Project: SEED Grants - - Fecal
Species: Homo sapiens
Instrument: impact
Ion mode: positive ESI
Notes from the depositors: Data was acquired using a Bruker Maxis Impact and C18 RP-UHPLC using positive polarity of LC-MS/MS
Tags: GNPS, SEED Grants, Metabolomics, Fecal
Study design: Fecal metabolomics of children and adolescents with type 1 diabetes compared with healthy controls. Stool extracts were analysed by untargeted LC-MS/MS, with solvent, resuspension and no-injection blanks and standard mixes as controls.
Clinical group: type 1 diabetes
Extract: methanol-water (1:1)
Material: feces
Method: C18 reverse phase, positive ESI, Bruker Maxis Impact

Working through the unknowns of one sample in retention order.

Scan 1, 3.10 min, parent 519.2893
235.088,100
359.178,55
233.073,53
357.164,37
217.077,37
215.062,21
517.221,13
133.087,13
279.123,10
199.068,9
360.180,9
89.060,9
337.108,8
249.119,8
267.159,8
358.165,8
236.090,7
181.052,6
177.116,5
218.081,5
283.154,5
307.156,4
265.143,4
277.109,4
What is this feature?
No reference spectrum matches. Tentative formulas, best first: C28H43N2O5S+ (96% of fragment height). By mass alone: 89.060 C4H9O2+.

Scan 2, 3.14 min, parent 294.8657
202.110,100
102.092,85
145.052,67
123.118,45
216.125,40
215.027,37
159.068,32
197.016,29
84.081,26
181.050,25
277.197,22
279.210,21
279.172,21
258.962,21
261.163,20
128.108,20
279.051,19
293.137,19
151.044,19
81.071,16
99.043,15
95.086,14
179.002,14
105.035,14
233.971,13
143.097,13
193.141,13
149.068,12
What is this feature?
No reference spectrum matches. No confident formula. By mass alone: 84.081 C5H10N+, 81.071 C6H9+. Often a marker: 84.081 (lysine or pipecolate immonium); isomers are possible.

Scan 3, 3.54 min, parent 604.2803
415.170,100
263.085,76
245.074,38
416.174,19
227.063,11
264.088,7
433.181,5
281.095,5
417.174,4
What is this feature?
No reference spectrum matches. Tentative formulas, best first: C28H46NO11S+ (100% of fragment height).

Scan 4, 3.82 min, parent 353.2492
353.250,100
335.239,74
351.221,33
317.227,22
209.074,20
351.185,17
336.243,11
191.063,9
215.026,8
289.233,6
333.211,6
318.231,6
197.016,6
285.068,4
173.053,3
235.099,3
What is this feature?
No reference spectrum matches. No confident formula. Losses from the precursor: H2O to 335.239, 2 H2O to 317.227.

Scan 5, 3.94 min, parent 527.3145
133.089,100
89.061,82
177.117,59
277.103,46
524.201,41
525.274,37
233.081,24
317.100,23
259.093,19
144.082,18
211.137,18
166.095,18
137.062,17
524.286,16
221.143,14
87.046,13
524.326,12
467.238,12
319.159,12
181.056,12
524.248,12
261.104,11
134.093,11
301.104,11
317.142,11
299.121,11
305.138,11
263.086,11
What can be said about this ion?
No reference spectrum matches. No confident formula. By mass alone: 89.061 C4H9O2+, 87.046 C4H7O2+. Often a marker: 89.061 (polyethylene glycol unit); isomers are possible.

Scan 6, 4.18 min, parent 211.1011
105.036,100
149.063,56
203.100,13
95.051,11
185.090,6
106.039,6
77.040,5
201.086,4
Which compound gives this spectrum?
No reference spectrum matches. Tentative formulas, best first: C8H19O4S+ (52% of fragment height).

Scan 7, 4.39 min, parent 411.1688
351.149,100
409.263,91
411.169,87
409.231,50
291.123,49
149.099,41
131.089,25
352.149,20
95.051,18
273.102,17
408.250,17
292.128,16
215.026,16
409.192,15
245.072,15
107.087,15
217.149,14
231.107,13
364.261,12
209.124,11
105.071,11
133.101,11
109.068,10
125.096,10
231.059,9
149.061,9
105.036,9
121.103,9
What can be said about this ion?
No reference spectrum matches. No confident formula. Losses from the precursor: C2H4O2 to 351.149, C6H12O6 to 231.107. By mass alone: 107.087 C8H11+.

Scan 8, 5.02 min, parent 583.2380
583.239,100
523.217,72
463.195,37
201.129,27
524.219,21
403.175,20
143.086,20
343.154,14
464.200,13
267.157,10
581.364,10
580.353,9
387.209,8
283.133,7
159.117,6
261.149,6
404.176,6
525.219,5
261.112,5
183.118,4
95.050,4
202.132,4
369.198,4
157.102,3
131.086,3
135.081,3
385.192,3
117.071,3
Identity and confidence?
Ion formula probably C26H40NaO13+.
Peak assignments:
  95.050 C6H7O+
  117.071 C9H9+
  131.086 C10H11+
  135.081 C9H11O+
  143.086 C11H11+
  157.102 C12H13+
  159.117 C12H15+
  183.118 C14H15+
  201.129 C14H17O+
  343.154 C18H24NaO5+
  403.175 C20H28NaO7+
  523.217 C24H36NaO11+ loss of C2H4O2
  583.239 C26H40NaO13+ (precursor)

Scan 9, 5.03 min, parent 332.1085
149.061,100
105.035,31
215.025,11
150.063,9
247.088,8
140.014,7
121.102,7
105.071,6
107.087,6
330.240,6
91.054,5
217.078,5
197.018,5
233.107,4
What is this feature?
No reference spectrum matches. No confident formula. By mass alone: 121.102 C9H13+, 107.087 C8H11+.

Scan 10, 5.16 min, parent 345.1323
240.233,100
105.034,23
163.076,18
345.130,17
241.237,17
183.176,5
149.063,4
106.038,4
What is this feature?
Composition C19H21O6+; not identified further. A better scan would help confirm this. Some main peaks are unassigned, so the spectrum may be mixed.

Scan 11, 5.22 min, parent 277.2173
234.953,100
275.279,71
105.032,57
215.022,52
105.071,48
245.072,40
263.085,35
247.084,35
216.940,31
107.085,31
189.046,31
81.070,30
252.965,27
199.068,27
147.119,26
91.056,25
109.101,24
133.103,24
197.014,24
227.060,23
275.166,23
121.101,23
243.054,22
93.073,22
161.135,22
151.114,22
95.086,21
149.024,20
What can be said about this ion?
Ion formula probably C18H29O2+.

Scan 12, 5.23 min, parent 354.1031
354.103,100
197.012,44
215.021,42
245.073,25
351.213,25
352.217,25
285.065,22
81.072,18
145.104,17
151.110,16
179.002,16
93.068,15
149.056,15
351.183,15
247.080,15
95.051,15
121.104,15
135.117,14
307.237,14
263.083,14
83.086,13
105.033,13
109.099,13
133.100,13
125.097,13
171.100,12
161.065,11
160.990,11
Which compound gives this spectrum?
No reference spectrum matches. No confident formula. By mass alone: 83.086 C6H11+, 81.072 C6H9+.

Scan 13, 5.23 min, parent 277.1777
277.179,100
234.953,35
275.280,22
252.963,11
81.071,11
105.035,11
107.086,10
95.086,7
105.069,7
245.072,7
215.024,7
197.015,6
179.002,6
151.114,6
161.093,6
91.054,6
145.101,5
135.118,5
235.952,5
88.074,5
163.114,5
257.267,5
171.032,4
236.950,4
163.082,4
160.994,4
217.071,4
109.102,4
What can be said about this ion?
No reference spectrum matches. No confident formula. By mass alone: 151.114 C10H15O+, 135.118 C10H15+, 109.102 C8H13+, 107.086 C8H11+, 81.071 C6H9+.

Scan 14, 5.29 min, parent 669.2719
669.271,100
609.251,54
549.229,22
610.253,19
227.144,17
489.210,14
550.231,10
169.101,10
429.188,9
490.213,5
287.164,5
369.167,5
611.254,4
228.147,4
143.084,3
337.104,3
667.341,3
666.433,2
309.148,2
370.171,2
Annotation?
C30H46NaO15+; most likely C30H46O15 as [M+Na]+. No structure assigned. A better scan would help confirm this.
Peak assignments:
  369.167 C20H26NaO5+
  429.188 C22H30NaO7+
  489.210 C24H34NaO9+
  609.251 C28H42NaO13+ loss of C2H4O2
  669.271 C30H46NaO15+ (precursor)

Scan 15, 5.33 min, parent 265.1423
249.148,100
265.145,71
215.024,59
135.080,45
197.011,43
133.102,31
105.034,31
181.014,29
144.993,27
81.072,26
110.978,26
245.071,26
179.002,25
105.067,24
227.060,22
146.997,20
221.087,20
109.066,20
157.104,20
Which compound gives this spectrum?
Ion formula probably C15H21O4+. A better scan would help confirm this.
